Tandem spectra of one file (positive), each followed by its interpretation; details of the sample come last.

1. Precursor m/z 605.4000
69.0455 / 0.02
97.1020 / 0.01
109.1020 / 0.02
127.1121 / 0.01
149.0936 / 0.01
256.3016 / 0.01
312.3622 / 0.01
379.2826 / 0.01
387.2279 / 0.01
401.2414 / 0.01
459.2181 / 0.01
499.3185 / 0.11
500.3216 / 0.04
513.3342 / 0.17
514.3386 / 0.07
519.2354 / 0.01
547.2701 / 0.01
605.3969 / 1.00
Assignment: C40H54NaO3+; most likely C40H54O3 as [M+Na]+. No structure assigned. Likely class: Prenol lipids. This ion alone may not settle the call. (p = 0.84). It comes off at 1261 s.
Peaks: 97.1020 C7H13+ | 109.1020 C8H13+ | 127.1121 C8H15O+ | 149.0936 C8H14NaO+ | 499.3185 C32H44NaO3+ (C8H10 lost) | 513.3342 C33H46NaO3+ (C7H8 lost) | 605.3969 C40H54NaO3+ (precursor)

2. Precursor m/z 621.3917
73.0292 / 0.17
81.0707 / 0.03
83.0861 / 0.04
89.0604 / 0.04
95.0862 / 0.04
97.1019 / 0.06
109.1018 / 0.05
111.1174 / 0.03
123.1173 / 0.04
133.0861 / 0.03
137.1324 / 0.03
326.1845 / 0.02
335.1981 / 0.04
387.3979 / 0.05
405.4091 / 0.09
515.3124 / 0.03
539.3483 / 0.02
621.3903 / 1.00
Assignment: Low-mass fragments fit 137.1324 C10H17+, 123.1173 C9H15+, 111.1174 C8H15+, 109.1018 C8H13+, 97.1019 C7H13+, 95.0862 C7H11+, 89.0604 C4H9O2+, 83.0861 C6H11+, 81.0707 C6H9+, 73.0292 C3H5O2+. Often a marker: 89.0604 (polyethylene glycol unit); isomers are possible. It comes off at 1262 s.

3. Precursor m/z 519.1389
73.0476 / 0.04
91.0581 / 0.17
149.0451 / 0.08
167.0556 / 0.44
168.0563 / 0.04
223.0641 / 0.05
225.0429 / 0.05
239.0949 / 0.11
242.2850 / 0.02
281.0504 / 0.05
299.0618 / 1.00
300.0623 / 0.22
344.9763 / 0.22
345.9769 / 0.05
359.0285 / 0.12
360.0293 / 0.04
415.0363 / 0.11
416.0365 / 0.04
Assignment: Likely siloxane background ion. (p = 0.95). It comes off at 1263 s.

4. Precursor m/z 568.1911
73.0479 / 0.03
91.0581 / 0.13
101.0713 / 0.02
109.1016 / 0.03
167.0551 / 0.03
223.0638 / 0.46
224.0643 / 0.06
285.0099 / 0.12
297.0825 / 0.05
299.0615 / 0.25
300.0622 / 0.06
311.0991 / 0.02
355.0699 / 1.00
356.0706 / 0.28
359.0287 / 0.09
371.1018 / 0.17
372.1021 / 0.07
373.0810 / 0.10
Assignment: Likely siloxane background ion. (p = 0.95). It comes off at 1263 s.

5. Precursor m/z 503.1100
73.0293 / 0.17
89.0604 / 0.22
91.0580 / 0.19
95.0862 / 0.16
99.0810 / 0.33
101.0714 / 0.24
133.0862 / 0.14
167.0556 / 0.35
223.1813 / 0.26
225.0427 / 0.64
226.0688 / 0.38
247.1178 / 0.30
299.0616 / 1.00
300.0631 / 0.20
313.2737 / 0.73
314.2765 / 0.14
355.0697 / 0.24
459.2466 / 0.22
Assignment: Low-mass fragments fit 101.0714 C4H9N2O+, 99.0810 C6H11O+, 95.0862 C7H11+, 89.0604 C4H9O2+, 73.0293 C3H5O2+. Often a marker: 89.0604 (polyethylene glycol unit); isomers are possible. It comes off at 1265 s.

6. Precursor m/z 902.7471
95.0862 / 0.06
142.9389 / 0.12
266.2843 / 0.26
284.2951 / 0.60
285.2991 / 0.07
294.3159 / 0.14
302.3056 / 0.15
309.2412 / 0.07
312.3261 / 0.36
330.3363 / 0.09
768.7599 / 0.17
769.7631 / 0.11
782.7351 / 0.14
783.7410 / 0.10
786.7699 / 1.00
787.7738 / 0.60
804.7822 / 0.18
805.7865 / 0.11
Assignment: Low-mass fragments fit 95.0862 C7H11+. It comes off at 1266 s.

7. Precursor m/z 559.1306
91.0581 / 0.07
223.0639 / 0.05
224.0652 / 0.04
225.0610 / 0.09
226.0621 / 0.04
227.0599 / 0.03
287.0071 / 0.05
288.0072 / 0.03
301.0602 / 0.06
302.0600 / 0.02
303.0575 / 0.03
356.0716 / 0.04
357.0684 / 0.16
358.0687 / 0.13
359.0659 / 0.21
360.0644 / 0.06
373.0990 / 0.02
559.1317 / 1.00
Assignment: No annotation. It comes off at 1267 s.

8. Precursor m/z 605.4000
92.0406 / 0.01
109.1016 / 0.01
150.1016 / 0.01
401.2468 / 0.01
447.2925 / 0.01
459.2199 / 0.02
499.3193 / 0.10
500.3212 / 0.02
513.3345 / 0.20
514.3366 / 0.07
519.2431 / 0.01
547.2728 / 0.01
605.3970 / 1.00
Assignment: C40H54NaO3+; most likely C40H54O3 as [M+Na]+. No structure assigned. Likely class: Prenol lipids. This ion alone may not settle the call. (p = 0.85). It comes off at 1267 s.
Peaks: 499.3193 C32H44NaO3+ (C8H10 lost) | 513.3345 C33H46NaO3+ (C7H8 lost) | 605.3970 C40H54NaO3+ (precursor)

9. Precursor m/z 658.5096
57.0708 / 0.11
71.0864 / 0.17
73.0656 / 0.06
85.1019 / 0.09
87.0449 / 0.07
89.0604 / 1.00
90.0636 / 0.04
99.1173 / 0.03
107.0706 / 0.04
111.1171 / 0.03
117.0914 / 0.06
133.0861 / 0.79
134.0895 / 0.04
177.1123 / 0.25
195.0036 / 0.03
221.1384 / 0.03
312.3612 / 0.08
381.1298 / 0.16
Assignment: Tentatively C13-Alcohol-10-ethoxylate, CCCCCCCCCCCCCOCCOCCOCCOCCOCCOCCOCCOCCOCCOCCO or a related isomer (C33H68O11, [M+NH4]+). Likely class: Organooxygen compounds. (p = 0.52). It comes off at 1268 s.
Peaks: 57.0708 C4H9+ | 71.0864 C5H11+ | 73.0656 C4H9O+ | 85.1019 C6H13+ | 87.0449 C4H7O2+ | 89.0604 C4H9O2+ | 117.0914 C6H13O2+ | 133.0861 C6H13O3+ | 177.1123 C8H17O4+
Chance of each structure for C33H68O11 [M+NH4]+: C13-Alcohol-10-ethoxylate, CCCCCCCCCCCCCOCCOCCOCCOCCOCCOCCOCCOCCOCCOCCO, p=0.21 | CC(C)CCCCCCCCCCOCCOCCOCCOCCOCCOCCOCCOCCOCCOCCO, p=0.04 | something else, p=0.75

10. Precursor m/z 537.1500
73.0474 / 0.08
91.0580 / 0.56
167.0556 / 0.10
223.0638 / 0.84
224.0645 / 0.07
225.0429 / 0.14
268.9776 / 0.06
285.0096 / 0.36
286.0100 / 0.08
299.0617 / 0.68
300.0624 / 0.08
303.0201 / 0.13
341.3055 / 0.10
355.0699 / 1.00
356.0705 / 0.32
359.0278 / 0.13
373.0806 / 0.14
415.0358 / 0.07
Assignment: Likely siloxane background ion. (p = 0.95). It comes off at 1269 s.

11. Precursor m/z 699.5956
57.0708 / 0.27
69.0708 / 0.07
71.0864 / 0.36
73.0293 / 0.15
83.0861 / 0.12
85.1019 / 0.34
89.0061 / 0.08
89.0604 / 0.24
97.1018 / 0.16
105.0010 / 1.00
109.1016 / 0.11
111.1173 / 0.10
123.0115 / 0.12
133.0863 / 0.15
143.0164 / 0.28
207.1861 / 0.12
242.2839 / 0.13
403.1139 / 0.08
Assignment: Low-mass fragments fit 111.1173 C8H15+, 109.1016 C8H13+, 97.1018 C7H13+, 89.0604 C4H9O2+, 85.1019 C6H13+, 83.0861 C6H11+, 73.0293 C3H5O2+, 71.0864 C5H11+, 69.0708 C5H9+, 57.0708 C4H9+. Often a marker: 89.0604 (polyethylene glycol unit); isomers are possible. It comes off at 1269 s.

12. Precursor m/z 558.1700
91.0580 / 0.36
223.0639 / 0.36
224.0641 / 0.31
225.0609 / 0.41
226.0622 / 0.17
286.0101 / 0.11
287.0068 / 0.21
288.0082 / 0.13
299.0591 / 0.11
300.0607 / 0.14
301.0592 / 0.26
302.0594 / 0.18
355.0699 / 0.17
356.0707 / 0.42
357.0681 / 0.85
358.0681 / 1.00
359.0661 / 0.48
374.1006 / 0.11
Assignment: No annotation. It comes off at 1270 s.

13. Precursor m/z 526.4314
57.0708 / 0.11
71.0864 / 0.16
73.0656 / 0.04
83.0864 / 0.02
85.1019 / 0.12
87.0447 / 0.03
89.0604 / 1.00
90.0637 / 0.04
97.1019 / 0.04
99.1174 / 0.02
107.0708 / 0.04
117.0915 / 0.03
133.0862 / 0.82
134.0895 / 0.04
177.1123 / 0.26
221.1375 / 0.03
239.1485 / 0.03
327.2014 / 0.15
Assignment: Tentatively CCCCCCCCCCCCCOCCOCCOCCOCCOCCOCCOCCO or a related isomer (C27H56O8, [M+NH4]+). Likely class: Organooxygen compounds. (p = 0.52). It comes off at 1270 s.
Peaks: 57.0708 C4H9+ | 71.0864 C5H11+ | 73.0656 C4H9O+ | 85.1019 C6H13+ | 327.2014 C14H31O8+ (C13H29N lost)
Chance of each structure for C27H56O8 [M+NH4]+: CCCCCCCCCCCCCOCCOCCOCCOCCOCCOCCOCCO, p=0.40 | CC(C)CCCCCCCCCCOCCOCCOCCOCCOCCOCCOCCO, p=0.04 | something else, p=0.56

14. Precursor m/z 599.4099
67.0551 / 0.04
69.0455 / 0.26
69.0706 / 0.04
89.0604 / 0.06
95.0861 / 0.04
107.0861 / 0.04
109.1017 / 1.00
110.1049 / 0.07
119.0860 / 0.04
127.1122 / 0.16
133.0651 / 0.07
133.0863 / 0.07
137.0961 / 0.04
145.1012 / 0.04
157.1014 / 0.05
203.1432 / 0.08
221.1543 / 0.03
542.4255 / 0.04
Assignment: Formula candidates: C40H55O4+ (82% of fragment height). Top candidate: [M+H]+ of C40H54O4. Assuming C40H55O4+: assigned ions: 203.1432 C14H19O+, 157.1014 C12H13+, 137.0961 C9H13O+, 133.0651 C9H9O+, 127.1122 C8H15O+, 109.1017 C8H13+, 107.0861 C8H11+, 95.0861 C7H11+, 67.0551 C5H7+. It comes off at 1270 s.

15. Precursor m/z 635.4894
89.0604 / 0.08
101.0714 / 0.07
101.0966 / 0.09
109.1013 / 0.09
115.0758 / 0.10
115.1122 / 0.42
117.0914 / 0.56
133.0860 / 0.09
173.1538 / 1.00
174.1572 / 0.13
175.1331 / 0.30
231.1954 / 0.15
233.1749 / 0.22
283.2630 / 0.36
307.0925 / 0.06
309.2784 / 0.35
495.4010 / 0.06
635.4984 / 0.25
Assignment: Low-mass fragments fit 109.1013 C8H13+, 101.0966 C6H13O+, 101.0714 C4H9N2O+, 89.0604 C4H9O2+. It comes off at 1271 s.

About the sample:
Organism or sample type: Nostoc punctiforme
MS platform: Q Exactive
Preparation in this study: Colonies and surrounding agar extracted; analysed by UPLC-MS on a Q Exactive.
Strain: ATCC 29133 (PCC 73102)
Genotype: wild type
Extract: colony and surrounding agar
Project: Nostoc punctiforme ATCC 29133
